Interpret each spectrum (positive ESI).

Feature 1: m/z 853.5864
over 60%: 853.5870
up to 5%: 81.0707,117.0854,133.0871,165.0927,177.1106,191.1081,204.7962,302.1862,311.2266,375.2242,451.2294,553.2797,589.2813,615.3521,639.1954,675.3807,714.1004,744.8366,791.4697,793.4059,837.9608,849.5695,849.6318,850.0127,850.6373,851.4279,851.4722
Ion formula probably C42H86NaO15+. This ion alone may not settle the call. Retention 363 s.

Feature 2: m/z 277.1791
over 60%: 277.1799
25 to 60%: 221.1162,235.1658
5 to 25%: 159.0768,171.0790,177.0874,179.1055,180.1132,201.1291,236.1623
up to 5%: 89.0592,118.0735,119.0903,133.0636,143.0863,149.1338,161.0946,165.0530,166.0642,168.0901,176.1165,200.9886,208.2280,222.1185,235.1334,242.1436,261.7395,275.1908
Ion formula C17H25O3+; adduct and structure open. Retention 362 s.

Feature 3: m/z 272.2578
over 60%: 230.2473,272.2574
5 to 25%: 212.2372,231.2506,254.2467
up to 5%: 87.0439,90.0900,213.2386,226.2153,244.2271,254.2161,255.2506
[M+H]+ of C16H33NO2; a weak lead is N-dodecyl-N-(2-hydroxyethyl)acetamide, CCCCCCCCCCCCN(CCO)C(C)=O or something close to it. Retention 359 s.
Structure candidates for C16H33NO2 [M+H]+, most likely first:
N-dodecyl-N-(2-hydroxyethyl)acetamide, CCCCCCCCCCCCN(CCO)C(C)=O 0.70
something else 0.30
Fragment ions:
272.2574 = C16H34NO2+ (precursor)
254.2467 = C16H32NO+ loss of H2O
230.2473 = C14H32NO+ loss of C2H2O
212.2372 = C14H30N+ loss of C2H4O2
87.0439 = C4H7O2+

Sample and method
Organism: Homo sapiens
MS platform: maXis impact HD
Study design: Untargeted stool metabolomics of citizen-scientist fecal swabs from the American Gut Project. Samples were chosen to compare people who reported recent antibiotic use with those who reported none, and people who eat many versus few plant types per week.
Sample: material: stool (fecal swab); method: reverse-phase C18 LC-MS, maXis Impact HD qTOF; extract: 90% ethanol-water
Title: American Gut Phase 1 - Metabolomics
Keywords: human, stool, fecal, metabolome
